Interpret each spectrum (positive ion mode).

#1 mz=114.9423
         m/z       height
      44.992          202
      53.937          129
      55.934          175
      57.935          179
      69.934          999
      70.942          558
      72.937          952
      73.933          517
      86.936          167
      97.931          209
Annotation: Reads as inorganic or metal-containing ion. Estimated probability 0.80.

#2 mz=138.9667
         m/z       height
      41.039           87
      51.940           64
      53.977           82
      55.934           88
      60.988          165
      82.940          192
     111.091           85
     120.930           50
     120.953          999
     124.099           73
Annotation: Reads as inorganic or metal-containing ion. Estimated probability 0.65.

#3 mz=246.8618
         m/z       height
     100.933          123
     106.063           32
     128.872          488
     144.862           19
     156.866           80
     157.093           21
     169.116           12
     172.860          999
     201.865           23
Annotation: Reads as inorganic or metal-containing ion. Estimated probability 0.80.

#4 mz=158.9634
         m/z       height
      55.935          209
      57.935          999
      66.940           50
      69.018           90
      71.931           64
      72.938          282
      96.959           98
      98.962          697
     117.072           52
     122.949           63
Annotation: Reads as inorganic or metal-containing ion. Estimated probability 0.80.

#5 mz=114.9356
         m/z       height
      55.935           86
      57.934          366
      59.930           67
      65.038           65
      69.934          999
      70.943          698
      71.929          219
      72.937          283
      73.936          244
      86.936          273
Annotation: Reads as inorganic or metal-containing ion. Estimated probability 0.80.

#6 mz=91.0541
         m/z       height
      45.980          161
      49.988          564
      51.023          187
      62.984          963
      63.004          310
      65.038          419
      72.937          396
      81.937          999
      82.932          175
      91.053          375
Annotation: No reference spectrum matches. No formula scored well. Low-mass fragments fit 65.038 C5H5+, 51.023 C4H3+.

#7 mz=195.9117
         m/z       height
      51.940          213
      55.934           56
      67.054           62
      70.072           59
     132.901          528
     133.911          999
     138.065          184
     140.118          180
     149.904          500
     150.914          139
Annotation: Reads as inorganic or metal-containing ion. Estimated probability 0.80.

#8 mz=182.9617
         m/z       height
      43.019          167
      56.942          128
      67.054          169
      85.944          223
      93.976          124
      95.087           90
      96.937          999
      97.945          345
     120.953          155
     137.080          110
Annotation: Reads as inorganic or metal-containing ion. Estimated probability 0.80.

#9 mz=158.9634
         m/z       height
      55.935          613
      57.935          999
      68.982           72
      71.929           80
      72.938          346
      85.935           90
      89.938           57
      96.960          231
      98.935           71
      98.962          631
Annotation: Reads as inorganic or metal-containing ion. Estimated probability 0.80.

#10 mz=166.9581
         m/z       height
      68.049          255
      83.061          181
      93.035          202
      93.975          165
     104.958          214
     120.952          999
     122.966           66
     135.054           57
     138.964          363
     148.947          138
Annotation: Reads as inorganic or metal-containing ion. Estimated probability 0.80.

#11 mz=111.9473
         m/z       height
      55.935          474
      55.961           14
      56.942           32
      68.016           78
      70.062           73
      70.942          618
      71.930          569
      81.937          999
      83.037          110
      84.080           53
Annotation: Reads as inorganic or metal-containing ion. Estimated probability 0.80.

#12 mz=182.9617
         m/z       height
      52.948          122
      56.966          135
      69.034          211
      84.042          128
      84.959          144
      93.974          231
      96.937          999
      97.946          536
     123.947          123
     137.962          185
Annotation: Reads as inorganic or metal-containing ion. Estimated probability 0.65.

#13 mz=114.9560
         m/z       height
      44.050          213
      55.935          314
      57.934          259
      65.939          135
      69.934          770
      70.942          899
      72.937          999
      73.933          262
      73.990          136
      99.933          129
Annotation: Reads as inorganic or metal-containing ion. Estimated probability 0.80.

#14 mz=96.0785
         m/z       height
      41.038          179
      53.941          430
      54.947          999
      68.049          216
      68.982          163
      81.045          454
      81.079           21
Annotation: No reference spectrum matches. No formula scored well. Low-mass fragments fit 41.038 C3H5+.

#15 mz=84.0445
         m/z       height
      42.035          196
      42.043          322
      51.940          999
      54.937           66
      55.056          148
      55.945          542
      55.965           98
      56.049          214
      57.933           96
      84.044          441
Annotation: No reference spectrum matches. No formula scored well. Mass differences fit CO to 56.049, C2H2O to 42.035. Low-mass fragments fit 56.049 C3H6N+.

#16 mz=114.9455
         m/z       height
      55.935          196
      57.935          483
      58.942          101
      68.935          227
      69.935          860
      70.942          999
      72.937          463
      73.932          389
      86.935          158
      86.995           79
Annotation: Reads as inorganic or metal-containing ion. Estimated probability 0.80.

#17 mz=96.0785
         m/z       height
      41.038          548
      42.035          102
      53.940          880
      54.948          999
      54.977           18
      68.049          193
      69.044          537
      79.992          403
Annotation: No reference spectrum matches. No formula scored well. Low-mass fragments fit 68.049 C4H6N+, 41.038 C3H5+.

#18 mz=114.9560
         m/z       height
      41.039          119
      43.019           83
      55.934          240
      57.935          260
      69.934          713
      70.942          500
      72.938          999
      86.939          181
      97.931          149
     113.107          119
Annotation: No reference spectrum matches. No formula scored well. Mass differences fit CH3NO to 69.934.

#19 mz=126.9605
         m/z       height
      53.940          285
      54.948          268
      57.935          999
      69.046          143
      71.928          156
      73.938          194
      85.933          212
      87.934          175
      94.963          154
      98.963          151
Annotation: Reads as inorganic or metal-containing ion. Estimated probability 0.65.

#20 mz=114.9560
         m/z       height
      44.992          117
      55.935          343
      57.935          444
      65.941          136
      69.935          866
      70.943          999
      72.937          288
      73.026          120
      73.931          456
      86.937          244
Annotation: Reads as inorganic or metal-containing ion. Estimated probability 0.80.

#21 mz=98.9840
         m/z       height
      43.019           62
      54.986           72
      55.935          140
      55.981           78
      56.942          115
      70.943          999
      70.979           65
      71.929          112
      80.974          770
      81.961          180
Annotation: Reads as inorganic or metal-containing ion. Estimated probability 0.80.

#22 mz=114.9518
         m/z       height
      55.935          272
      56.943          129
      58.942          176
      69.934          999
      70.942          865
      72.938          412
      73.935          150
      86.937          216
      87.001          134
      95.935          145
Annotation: Reads as inorganic or metal-containing ion. Estimated probability 0.80.

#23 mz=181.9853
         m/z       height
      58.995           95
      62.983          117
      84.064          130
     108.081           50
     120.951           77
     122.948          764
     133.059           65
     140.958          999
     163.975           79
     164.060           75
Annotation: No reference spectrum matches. Ranked ion formulas (unconfirmed): C4H5ClNO5+, score 0.12.

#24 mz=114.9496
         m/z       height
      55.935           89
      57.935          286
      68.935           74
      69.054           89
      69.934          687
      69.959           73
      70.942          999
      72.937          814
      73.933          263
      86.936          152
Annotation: Reads as inorganic or metal-containing ion. Estimated probability 0.80.

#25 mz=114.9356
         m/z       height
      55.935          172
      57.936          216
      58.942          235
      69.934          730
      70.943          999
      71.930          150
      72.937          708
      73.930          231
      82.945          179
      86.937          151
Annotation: Reads as inorganic or metal-containing ion. Estimated probability 0.80.

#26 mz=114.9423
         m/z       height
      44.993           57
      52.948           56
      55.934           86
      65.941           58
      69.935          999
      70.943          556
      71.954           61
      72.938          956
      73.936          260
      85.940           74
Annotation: Reads as inorganic or metal-containing ion. Estimated probability 0.80.

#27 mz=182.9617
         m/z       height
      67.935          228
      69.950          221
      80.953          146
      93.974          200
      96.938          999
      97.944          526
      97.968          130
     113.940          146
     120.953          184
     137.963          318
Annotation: Reads as inorganic or metal-containing ion. Estimated probability 0.80.

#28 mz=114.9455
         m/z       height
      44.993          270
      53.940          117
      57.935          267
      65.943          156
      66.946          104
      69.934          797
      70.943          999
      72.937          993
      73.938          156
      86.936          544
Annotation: Reads as inorganic or metal-containing ion. Estimated probability 0.80.

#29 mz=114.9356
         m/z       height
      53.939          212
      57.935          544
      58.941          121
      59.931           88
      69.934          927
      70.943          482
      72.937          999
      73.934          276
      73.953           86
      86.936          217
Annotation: Reads as inorganic or metal-containing ion. Estimated probability 0.80.

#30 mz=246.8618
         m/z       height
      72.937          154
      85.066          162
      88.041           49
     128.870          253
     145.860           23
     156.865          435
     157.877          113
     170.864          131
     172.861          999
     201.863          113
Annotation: Reads as inorganic or metal-containing ion. Estimated probability 0.80.

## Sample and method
Organism or sample type: Homo sapiens
Acquired on: 6545 Q-TOF LC/MS
Project: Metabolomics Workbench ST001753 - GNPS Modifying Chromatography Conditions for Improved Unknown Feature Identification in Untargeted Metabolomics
Tags: GNPS
